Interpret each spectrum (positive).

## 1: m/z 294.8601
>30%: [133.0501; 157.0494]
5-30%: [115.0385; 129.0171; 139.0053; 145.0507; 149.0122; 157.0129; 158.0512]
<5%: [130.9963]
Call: Unknown. Eluted at 5.5 min.

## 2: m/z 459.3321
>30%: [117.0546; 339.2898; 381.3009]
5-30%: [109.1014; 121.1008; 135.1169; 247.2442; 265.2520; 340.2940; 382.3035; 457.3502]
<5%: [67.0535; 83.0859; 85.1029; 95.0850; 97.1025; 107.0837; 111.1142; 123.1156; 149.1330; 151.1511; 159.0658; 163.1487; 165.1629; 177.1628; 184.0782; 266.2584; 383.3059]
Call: C25H47O7+; most likely C25H46O7 as [M+H]+. No structure assigned. Eluted at 8.7 min.

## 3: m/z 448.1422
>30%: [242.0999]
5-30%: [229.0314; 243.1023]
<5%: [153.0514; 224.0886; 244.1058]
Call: C16H27NNaO12+; most likely C16H27NO12 as [M+Na]+. No structure assigned. Estimated probability 0.87. Eluted at 0.5 min.
Assigned peaks: m/z 229.0314 C7H10NaO7+ | m/z 242.0999 C9H17NNaO5+

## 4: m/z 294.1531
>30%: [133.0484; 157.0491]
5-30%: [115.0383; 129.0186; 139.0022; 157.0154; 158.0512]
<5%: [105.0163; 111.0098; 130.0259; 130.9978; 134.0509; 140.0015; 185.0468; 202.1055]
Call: [M+NH4]+ of C12H20O7, probably Triethyl citrate, CCOC(=O)CC(O)(CC(=O)OCC)C(=O)OCC. Likely class: Carboxylic acids and derivatives. Estimated probability 0.85. Eluted at 5.0 min.
Assigned peaks: m/z 115.0383 C5H7O3+ | m/z 129.0186 C5H5O4+ | m/z 133.0484 C5H9O4+ | m/z 157.0491 C7H9O4+
Possible structures for C12H20O7 [M+NH4]+ (probability): Triethyl citrate, CCOC(=O)CC(O)(CC(=O)OCC)C(=O)OCC, p=0.85 | something else, p=0.15

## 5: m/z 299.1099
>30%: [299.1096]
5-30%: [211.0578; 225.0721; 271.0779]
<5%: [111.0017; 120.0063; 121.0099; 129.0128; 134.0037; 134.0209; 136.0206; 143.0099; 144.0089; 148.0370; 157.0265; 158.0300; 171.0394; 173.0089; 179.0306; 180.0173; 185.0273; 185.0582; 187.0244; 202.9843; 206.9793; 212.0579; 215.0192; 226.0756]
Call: [M+Na]+ of C12H20O7; best candidate, uncertain: Triethyl citrate, CCOC(=O)CC(O)(CC(=O)OCC)C(=O)OCC. Likely class: Carboxylic acids and derivatives. Estimated probability 0.58. Eluted at 4.8 min.
Assigned peaks: m/z 179.0306 C7H8NaO4+ | m/z 211.0578 C8H12NaO5+ | m/z 225.0721 C9H14NaO5+ | m/z 271.0779 C10H16NaO7+ | m/z 299.1096 C12H20NaO7+ (precursor)
Possible structures for C12H20O7 [M+Na]+ (probability): Triethyl citrate, CCOC(=O)CC(O)(CC(=O)OCC)C(=O)OCC, p=0.58 | something else, p=0.42

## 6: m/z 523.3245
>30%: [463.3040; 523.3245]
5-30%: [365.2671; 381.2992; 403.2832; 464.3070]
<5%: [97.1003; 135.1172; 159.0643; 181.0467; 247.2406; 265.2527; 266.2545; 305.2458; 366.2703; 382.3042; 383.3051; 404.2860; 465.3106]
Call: Tentatively 2,3-diacetyloxypropyl 12-acetyloxyoctadecanoate, CCCCCCC(CCCCCCCCCCC(=O)OCC(COC(C)=O)OC(C)=O)OC(C)=O or a related isomer (C27H48O8, [M+Na]+). Estimated probability 0.52. Eluted at 9.2 min.
Assigned peaks: m/z 159.0643 C7H11O4+ | m/z 181.0467 C7H10NaO4+ | m/z 381.2992 C23H41O4+ | m/z 403.2832 C25H39O4+ | m/z 523.3245 C27H48NaO8+ (precursor)
Possible structures for C27H48O8 [M+Na]+ (probability): 2,3-diacetyloxypropyl 12-acetyloxyoctadecanoate, CCCCCCC(CCCCCCCCCCC(=O)OCC(COC(C)=O)OC(C)=O)OC(C)=O, p=0.37 | 1,3-diacetyloxypropan-2-yl 12-acetyloxyoctadecanoate, CCCCCCC(CCCCCCCCCCC(=O)OC(COC(C)=O)COC(C)=O)OC(C)=O, p=0.07 | CCCCCCCC(CCCCCCCCCC(=O)OCC(COC(C)=O)OC(C)=O)OC(C)=O, p=0.06 | 2,3-diacetyloxypropyl 3-acetyloxyoctadecanoate, CCCCCCCCCCCCCCCC(CC(=O)OCC(COC(C)=O)OC(C)=O)OC(C)=O, p=0.03 | something else, p=0.47

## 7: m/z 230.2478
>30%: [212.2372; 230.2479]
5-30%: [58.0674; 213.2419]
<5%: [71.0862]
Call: C14H32NO+; most likely C14H31NO as [M+H]+. No structure assigned. Estimated probability 0.90. Eluted at 6.1 min.
Assigned peaks: m/z 71.0862 C5H11+ | m/z 212.2372 C14H30N+ | m/z 230.2479 C14H32NO+ (precursor)
Possible structures for C14H31NO [M+H]+ (probability): 12-(dimethylamino)dodecan-6-ol, CCCCCC(O)CCCCCCN(C)C, p=0.11 | 1-(undecylamino)propan-2-ol, CCCCCCCCCCCNCC(C)O, p=0.07 | something else, p=0.82

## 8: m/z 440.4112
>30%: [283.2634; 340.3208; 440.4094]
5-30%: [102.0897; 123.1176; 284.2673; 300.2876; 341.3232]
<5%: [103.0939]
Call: Tentative formulas, best first: C27H54NO3+, score 0.52. The first would be C27H53NO3 as [M+H]+. If C27H54NO3+: assigned ions: 340.3208 C21H42NO2+, 283.2634 C18H35O2+. Eluted at 7.8 min.

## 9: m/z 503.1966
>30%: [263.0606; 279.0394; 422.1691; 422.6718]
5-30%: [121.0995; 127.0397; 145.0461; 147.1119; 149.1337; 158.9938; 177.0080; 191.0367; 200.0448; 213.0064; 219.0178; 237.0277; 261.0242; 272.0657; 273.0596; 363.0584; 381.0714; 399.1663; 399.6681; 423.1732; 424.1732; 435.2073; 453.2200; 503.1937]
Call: Fragments with one fitting formula: 147.1119 C6H15N2O2+. Eluted at 4.8 min.

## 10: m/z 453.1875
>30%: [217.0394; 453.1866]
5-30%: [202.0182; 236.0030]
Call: Tentative composition C24H30NaO7+. This ion alone may not settle the call. Eluted at 6.0 min.

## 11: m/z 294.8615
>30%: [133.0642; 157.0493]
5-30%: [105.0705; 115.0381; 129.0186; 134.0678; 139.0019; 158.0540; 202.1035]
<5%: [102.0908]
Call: Not annotated. Eluted at 6.0 min.

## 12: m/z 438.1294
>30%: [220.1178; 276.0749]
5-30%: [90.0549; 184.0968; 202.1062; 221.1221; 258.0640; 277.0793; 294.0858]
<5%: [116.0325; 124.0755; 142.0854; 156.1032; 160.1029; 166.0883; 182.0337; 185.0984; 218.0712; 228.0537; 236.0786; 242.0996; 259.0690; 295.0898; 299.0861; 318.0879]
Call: Neutral losses: C6H10O5 to 276.0749. Fragments with one fitting formula: 90.0549 C3H8NO2+. Eluted at 0.6 min.

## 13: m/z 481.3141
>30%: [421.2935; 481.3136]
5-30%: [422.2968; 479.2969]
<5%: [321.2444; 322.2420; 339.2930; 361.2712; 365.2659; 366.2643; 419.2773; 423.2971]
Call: Tentatively CCCCCCCCCCCCCCCC(CC(=O)OC(CO)COC(C)=O)OC(C)=O or a related isomer (C25H46O7, [M+Na]+). Estimated probability 0.51. Eluted at 8.7 min.
Assigned peaks: m/z 365.2659 C20H38NaO4+ | m/z 421.2935 C25H41O5+ | m/z 481.3136 C25H46NaO7+ (precursor)
Possible structures for C25H46O7 [M+Na]+ (probability): CCCCCCCCCCCCCCCC(CC(=O)OC(CO)COC(C)=O)OC(C)=O, p=0.16 | something else, p=0.84

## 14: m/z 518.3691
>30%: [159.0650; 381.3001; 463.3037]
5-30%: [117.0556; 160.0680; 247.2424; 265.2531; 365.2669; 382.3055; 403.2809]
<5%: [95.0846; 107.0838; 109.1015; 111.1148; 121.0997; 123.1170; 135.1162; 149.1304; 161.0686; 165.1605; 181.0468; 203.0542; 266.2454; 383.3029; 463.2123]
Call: Ion formula C27H52NO8+; adduct and structure open. Estimated probability 1.00. Eluted at 9.2 min.
Assigned peaks: m/z 109.1015 C8H13+ | m/z 159.0650 C7H11O4+ | m/z 247.2424 C18H31+ | m/z 265.2531 C18H33O+ | m/z 381.3001 C23H41O4+

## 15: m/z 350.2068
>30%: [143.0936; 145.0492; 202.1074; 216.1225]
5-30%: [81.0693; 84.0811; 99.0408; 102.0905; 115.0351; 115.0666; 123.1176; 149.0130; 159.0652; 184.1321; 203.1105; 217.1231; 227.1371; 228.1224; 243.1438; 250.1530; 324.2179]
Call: Tentatively Ile-Ala-Phe, CCC(C)C(N)C(=O)NC(C)C(=O)NC(Cc1ccccc1)C(=O)O or a related isomer (C18H27N3O4, [M+H]+). This scan alone may not settle the call. Estimated probability 0.57. Eluted at 3.8 min.
Assigned peaks: m/z 81.0693 C6H9+ | m/z 84.0811 C5H10N+ | m/z 102.0905 C5H12NO+ | m/z 145.0492 C6H9O4+ | m/z 159.0652 C7H11O4+ | m/z 184.1321 C10H18NO2+ | m/z 202.1074 C9H16NO4+ | m/z 216.1225 C10H18NO4+ | m/z 228.1224 C11H18NO4+
Possible structures for C18H27N3O4 [M+H]+ (probability): Ile-Ala-Phe, CCC(C)C(N)C(=O)NC(C)C(=O)NC(Cc1ccccc1)C(=O)O, p=0.57 | Leu-Ala-Phe, CC(C)CC(N)C(=O)NC(C)C(=O)NC(Cc1ccccc1)C(=O)O, p=0.05 | something else, p=0.38

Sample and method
Source given for the study: food metagenome
Acquired on: maXis
Material: beverage
Extract: ethanol-water
Method: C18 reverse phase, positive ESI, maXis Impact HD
Dataset: GFOP - Food - Plate1-26;28
